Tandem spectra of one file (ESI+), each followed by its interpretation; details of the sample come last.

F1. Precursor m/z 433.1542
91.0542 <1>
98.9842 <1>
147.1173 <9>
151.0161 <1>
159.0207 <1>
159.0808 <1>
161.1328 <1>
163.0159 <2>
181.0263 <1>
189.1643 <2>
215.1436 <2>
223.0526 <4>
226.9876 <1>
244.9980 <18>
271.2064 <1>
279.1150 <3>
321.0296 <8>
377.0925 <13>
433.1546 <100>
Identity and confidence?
Candidate ion formulas, none certain: C19H31O7P2+ (96% of fragment height); C24H27NaO4P+ (100% of fragment height). Losses from the precursor: C4H8 to 377.0925. Fragments with one fitting formula: 161.1328 C12H17+, 147.1173 C11H15+. Retention 7.5 min.

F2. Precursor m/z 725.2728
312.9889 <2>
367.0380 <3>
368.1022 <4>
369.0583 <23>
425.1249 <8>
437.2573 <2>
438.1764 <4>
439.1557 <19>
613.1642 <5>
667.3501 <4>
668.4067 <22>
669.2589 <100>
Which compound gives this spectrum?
Candidate ion formulas, none certain: C28H45N4O18+ (75% of fragment height). Retention 7.3 min.

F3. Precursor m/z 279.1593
149.0236 <100> [C8H5O3+]
261.2209 <3>
279.1571 <8> [C16H23O4+ precursor]
What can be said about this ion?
Tentatively Dibutyl phthalate, CCCCOC(=O)c1ccccc1C(=O)OCCCC or a related isomer (C16H22O4, [M+H]+). Class: Benzene and substituted derivatives. (p = 0.52). Retention 7.5 min.
Ranked candidates for C16H22O4 [M+H]+: 0.52 Dibutyl phthalate, CCCCOC(=O)c1ccccc1C(=O)OCCCC | 0.07 Diisobutyl phthalate, CC(C)COC(=O)c1ccccc1C(=O)OCC(C)C | 0.05 MEHP, CCCCC(CC)COC(=O)c1ccccc1C(=O)O | 0.36 none of these

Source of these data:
Organism: Homo sapiens
MS platform: LTQ Velos ETD
Preparation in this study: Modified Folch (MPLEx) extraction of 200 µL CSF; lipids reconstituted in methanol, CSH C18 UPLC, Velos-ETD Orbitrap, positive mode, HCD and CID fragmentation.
This injection: clinical group: reference population (no known metabolic disease); material: cerebrospinal fluid; method: lipidomics LC-MS/MS positive mode
Title: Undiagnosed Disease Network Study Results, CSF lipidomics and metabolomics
